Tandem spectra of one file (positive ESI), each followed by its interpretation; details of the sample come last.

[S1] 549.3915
357.2052 (999) <C22H29O4+>
291.1583 (353) <C17H23O4+>
341.2103 (262) <C22H29O3+>
425.2675 (239) <C27H37O4+>
481.3316 (175) <C31H45O4+ (C5H8 lost)>
235.0961 (124) <C13H15O4+>
413.2677 (103) <C26H37O4+>
549.3919 (102) <C36H53O4+ precursor>
285.1477 (90) <C18H21O3+>
135.1167 (67) <C10H15+>
109.1008 (65) <C8H13+>
289.1427 (59) <C17H21O4+>
411.2517 (58) <C26H35O4+>
345.2044 (53) <C21H29O4+>
407.2563 (52) <C27H35O3+>
95.0850 (50) <C7H11+>
463.3215 (46) <C31H43O3+ (C5H10O lost)>
219.1012 (45) <C13H15O3+>
359.2207 (41) <C22H31O4+>
Tentative composition C36H53O4+. Likely class: Prenol lipids. RT = 13.4 min

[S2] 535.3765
343.1897 (999) <C21H27O4+>
277.1428 (271) <C16H21O4+>
341.2103 (173) <C22H29O3+>
411.2519 (160) <C26H35O4+>
467.3147 (134) <C30H43O4+ (C5H8 lost)>
221.0805 (86) <C12H13O4+>
399.2507 (78) <C25H35O4+>
109.1008 (76) <C8H13+>
95.0850 (75) <C7H11+>
285.1480 (75) <C18H21O3+>
135.1166 (71) <C10H15+>
461.4354 (47)
123.1166 (46) <C9H15+>
393.2413 (43) <C26H33O3+>
331.1891 (42) <C20H27O4+>
Tentative composition C35H51O4+. Likely class: Prenol lipids. RT = 13.4 min

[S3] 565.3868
293.1376 (999) <C16H21O5+>
221.0806 (576) <C12H13O4+>
307.1534 (494) <C17H23O5+>
373.1995 (489) <C22H29O5+>
289.1434 (444) <C17H21O4+>
533.2778 (399)
291.1582 (383) <C17H23O4+>
357.2051 (382) <C22H29O4+>
565.3788 (368)
361.2005 (364) <C21H29O5+>
509.3256 (338) <C32H45O5+ (C4H8 lost)>
441.2628 (297) <C27H37O5+>
95.0849 (282) <C7H11+>
109.1008 (271) <C8H13+>
135.1162 (266) <C10H15+>
355.1900 (264) <C22H27O4+>
235.0956 (244) <C13H15O4+>
423.2519 (234) <C27H35O4+>
343.1900 (207) <C21H27O4+>
497.3264 (204) <C31H45O5+ (C5H8 lost)>
425.2659 (196) <C27H37O4+>
123.1163 (193) <C9H15+>
Likely formula C36H52O5 ([M+H]+, ion C36H53O5+). Likely class: Prenol lipids. RT = 13.4 min.
Candidates for C36H52O5 [M+H]+, with the chance of each: CCC(C)C(=O)C12C(=O)C3=C(OC(C)(C)C4OC34)C(CC=C(C)C)(CC(CC=C(C)C)C1(C)CCC=C(C)C)C2=O (in silico), p=0.10 | CCC(C)C(=O)C12C(=O)C3(CC=C(C)CCC=C(C)C)CC(C(C4OC4(C)C)C(CC=C(C)C)(C3=O)C1=O)C2(C)C, p=0.04 | something else, p=0.86

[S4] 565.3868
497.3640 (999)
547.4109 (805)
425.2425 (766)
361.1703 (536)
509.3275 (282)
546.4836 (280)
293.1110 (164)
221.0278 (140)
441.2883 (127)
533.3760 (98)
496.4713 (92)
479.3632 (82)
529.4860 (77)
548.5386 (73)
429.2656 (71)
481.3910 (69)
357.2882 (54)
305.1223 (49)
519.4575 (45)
Tentative composition C36H53O5+. This scan alone may not settle the call. Much of the strong signal is not assigned to this ion. RT = 13.4 min

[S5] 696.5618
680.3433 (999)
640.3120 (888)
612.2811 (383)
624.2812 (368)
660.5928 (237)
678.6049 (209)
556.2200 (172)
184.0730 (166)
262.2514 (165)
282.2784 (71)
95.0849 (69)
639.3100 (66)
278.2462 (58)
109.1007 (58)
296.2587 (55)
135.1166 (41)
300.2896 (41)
Low-mass fragments fit 109.1007 C8H13+, 95.0849 C7H11+. No confident formula. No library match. RT = 13.5 min

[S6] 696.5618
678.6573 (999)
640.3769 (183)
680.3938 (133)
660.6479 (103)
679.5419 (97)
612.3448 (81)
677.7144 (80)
Likely inorganic or metal-containing ion. RT = 13.5 min

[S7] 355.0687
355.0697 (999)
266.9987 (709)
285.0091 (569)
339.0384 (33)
Likely siloxane background ion. RT = 13.5 min

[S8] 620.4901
334.2403 (999) <C17H36NO3S+>
352.2505 (800) <C17H38NO4S+>
584.4694 (199) <C34H66NO4S+ (2 H2O lost)>
124.0059 (158) <C2H6NO3S+>
602.4792 (148) <C34H68NO5S+ (H2O lost)>
[M+H]+ of C34H69NO6S; a weak lead is Sulfobacin A, CC(C)CCCCCCCCCCCC(O)CC(=O)NC(CS(=O)(=O)O)C(O)CCCCCCCCCCCC(C)C or something close to it. Likely class: Fatty Acyls. RT = 13.5 min.
Candidates for C34H69NO6S [M+H]+, with the chance of each: Sulfobacin A, CC(C)CCCCCCCCCCCC(O)CC(=O)NC(CS(=O)(=O)O)C(O)CCCCCCCCCCCC(C)C, p=0.53 | CCCCCCCCCCCCCCCC(O)C(=O)NC(CS(=O)(=O)O)C(O)CCCCCCCCCCCCCC, p=0.09 | something else, p=0.38

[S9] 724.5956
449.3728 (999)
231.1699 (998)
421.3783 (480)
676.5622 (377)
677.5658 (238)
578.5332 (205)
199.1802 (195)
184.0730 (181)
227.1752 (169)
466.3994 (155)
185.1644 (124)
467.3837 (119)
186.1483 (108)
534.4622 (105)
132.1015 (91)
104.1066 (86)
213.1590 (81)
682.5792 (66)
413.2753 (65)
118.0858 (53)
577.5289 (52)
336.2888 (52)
Low-mass fragments fit 132.1015 C6H14NO2+, 118.0858 C5H12NO2+, 104.1066 C5H14NO+. No confident formula. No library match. RT = 13.5 min

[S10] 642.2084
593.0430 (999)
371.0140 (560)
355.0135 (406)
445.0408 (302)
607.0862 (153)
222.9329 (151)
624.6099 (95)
Likely siloxane background ion. This scan alone may not settle the call. RT = 13.5 min

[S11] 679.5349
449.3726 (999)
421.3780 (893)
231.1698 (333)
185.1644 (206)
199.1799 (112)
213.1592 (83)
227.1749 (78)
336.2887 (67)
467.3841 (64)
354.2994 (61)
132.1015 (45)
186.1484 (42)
Formula candidates: C36H76N2O7P+ (score 0.16, explains 98%). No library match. RT = 13.6 min

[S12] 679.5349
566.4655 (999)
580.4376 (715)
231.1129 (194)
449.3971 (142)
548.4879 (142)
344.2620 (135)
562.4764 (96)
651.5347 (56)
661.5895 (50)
Formula candidates: C36H76N2O7P+ (score 0.16, explains 77%). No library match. RT = 13.6 min

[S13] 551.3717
533.2784 (999)
427.2462 (751) <C26H35O5+>
221.0803 (512) <C12H13O4+>
293.1377 (463) <C16H21O5+>
495.3093 (364) <C31H43O5+ (C4H8 lost)>
279.1220 (320) <C15H19O5+>
359.1846 (268) <C21H27O5+>
483.3073 (262) <C30H43O5+ (C5H8 lost)>
357.2049 (191) <C22H29O4+>
275.1273 (180) <C16H19O4+>
347.1844 (175) <C20H27O5+>
277.1430 (174) <C16H21O4+>
291.1220 (167) <C16H19O5+>
109.1007 (149) <C8H13+>
397.2359 (146) <C25H33O4+>
135.1165 (131) <C10H15+>
225.0752 (130) <C11H13O5+>
425.2671 (125) <C27H37O4+>
358.2075 (125)
95.0850 (123) <C7H11+>
343.1902 (108) <C21H27O4+>
291.1585 (105) <C17H23O4+>
Tentative composition C35H51O5+. Likely class: Prenol lipids. RT = 13.6 min.
Candidates for C35H50O5 [M+H]+, with the chance of each: CC(C)=CCCC1(C)C(CC=C(C)C)CC2(CC=C(C)C)C(=O)C1(C(=O)C(C)C)C(=O)C1=C2OC(C)(C)C2OC12 (in silico), p=0.06 | CC(C)=CCCC(C)=CCC12CC3C(C4OC4(C)C)C(CC=C(C)C)(C1=O)C(=O)C(C(=O)C(C)C)(C2=O)C3(C)C, p=0.04 | something else, p=0.90

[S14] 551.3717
483.3443 (999) <C31H47O4+ (C4H4O lost)>
425.2680 (604) <C27H37O4+>
533.4374 (519)
495.2889 (412)
347.1379 (184)
532.4980 (111)
482.5718 (88)
427.3143 (74)
291.0653 (49)
415.2698 (46)
515.5173 (45)
Tentative composition C35H51O5+. This scan alone may not settle the call. RT = 13.6 min

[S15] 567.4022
239.0907 (999) <C12H15O5+>
295.1530 (661) <C16H23O5+>
223.0959 (433) <C12H15O4+>
567.4106 (311)
483.3224 (113) <C34H43O2+ (C2H12O3 lost)>
357.2050 (88) <C22H29O4+>
345.2039 (88) <C21H29O4+>
289.1424 (81) <C17H21O4+>
109.1008 (80) <C8H13+>
307.1533 (79) <C17H23O5+>
471.3267 (75) <C33H43O2+ (C3H12O3 lost)>
363.2141 (73) <C21H31O5+>
95.0849 (73) <C7H11+>
375.2144 (69) <C22H31O5+>
167.0333 (68) <C8H7O4+>
123.1164 (60) <C9H15+>
427.2844 (54) <C27H39O4+>
135.1165 (54) <C10H15+>
475.4488 (53)
293.1374 (49) <C16H21O5+>
97.1008 (47) <C7H13+>
279.1582 (43) <C16H23O4+>
[M+H]+ of C36H54O5; a weak lead is Furoadhyperforin B, CCC(C)C(=O)C12C(=O)C3=C(OC(C(C)(C)O)C3)C(CC=C(C)C)(CC(CC=C(C)C)C1(C)CCC=C(C)C)C2=O or something close to it. Likely class: Prenol lipids. RT = 13.6 min

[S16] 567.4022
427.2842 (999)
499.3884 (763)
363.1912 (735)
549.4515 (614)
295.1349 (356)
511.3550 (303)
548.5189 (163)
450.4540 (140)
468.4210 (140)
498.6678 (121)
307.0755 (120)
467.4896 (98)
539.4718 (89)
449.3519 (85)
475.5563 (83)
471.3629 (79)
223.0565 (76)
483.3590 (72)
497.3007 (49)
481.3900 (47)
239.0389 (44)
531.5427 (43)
Ion formula C36H55O5+; adduct and structure open. This scan alone may not settle the call. Much of the strong signal is not assigned to this ion. RT = 13.6 min

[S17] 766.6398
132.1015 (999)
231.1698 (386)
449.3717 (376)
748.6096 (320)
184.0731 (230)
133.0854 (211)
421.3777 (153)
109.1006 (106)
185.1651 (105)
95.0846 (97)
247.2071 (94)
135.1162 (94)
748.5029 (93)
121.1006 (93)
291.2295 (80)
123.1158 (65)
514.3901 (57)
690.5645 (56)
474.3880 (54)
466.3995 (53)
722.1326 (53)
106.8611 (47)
Low-mass fragments fit 135.1162 C10H15+, 133.0854 C6H13O3+, 132.1015 C6H14NO2+, 123.1158 C9H15+, 121.1006 C9H13+, 109.1006 C8H13+, 95.0846 C7H11+. Commonly read as 133.0854 (polyethylene glycol unit), though other structures fit. No confident formula. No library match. RT = 13.6 min

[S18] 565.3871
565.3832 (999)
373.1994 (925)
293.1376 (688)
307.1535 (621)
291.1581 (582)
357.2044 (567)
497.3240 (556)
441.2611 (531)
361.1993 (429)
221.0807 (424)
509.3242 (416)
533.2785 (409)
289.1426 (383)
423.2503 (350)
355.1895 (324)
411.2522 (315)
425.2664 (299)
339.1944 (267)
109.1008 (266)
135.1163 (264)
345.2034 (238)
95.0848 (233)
Precursor loses C4H8 to 509.3242, C5H8 to 497.3240. Formula candidates: C36H53O5+ (score 0.87, explains 95%). If C36H53O5+: assigned ions: 509.3242 C32H45O5+, 497.3240 C31H45O5+, 441.2611 C27H37O5+, 425.2664 C27H37O4+, 423.2503 C27H35O4+, 411.2522 C26H35O4+, 373.1994 C22H29O5+, 361.1993 C21H29O5+, 357.2044 C22H29O4+, 355.1895 C22H27O4+, 345.2034 C21H29O4+, 339.1944 C22H27O3+, 307.1535 C17H23O5+, 293.1376 C16H21O5+, 291.1581 C17H23O4+, 289.1426 C17H21O4+, 221.0807 C12H13O4+, 135.1163 C10H15+, 109.1008 C8H13+, 95.0848 C7H11+. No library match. RT = 13.6 min

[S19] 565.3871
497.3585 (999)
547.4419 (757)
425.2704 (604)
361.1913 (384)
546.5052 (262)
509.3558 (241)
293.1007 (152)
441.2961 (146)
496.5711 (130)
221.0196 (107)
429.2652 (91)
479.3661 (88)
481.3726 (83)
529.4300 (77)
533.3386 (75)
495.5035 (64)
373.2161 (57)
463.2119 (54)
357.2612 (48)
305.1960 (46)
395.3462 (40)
Ion formula C36H53O5+; adduct and structure open. This scan alone may not settle the call. RT = 13.6 min

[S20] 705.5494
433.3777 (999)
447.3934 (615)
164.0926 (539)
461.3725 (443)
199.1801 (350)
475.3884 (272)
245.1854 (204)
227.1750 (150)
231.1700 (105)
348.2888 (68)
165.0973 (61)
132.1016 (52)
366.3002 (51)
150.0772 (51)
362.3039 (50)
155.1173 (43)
Low-mass fragments fit 164.0926 C7H10N5+, 132.1016 C6H14NO2+. No confident formula. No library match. RT = 13.6 min

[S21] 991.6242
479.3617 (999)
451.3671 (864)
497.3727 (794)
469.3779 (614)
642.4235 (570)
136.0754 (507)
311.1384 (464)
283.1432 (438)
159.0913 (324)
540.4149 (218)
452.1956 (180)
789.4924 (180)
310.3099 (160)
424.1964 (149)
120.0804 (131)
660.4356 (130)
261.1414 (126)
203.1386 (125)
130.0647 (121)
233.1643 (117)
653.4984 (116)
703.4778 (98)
Low-mass fragments fit 159.0913 C10H11N2+, 136.0754 C8H10NO+, 130.0647 C9H8N+, 120.0804 C8H10N+. Commonly read as 159.0913 (tryptophan immonium), 136.0754 (tyrosine immonium), though other structures fit. No confident formula. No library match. RT = 13.7 min

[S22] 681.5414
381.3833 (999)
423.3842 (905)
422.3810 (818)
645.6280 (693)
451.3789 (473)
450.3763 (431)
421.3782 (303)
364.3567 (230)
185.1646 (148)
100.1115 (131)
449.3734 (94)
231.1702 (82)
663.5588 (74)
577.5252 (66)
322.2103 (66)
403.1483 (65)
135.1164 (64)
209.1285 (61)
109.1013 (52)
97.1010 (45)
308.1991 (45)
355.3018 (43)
Low-mass fragments fit 135.1164 C10H15+, 109.1013 C8H13+, 100.1115 C6H14N+. No confident formula. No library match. RT = 13.7 min

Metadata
Source given for the study: soil microbial community
Instrument: LTQ Orbitrap Velos Pro
Sample: material: arid grassland soil; treatment: rewetting with water to 19% gravimetric water; time: 30 min after wet-up; method: LC-MS/MS positive mode, reversed-phase lipidomics
Data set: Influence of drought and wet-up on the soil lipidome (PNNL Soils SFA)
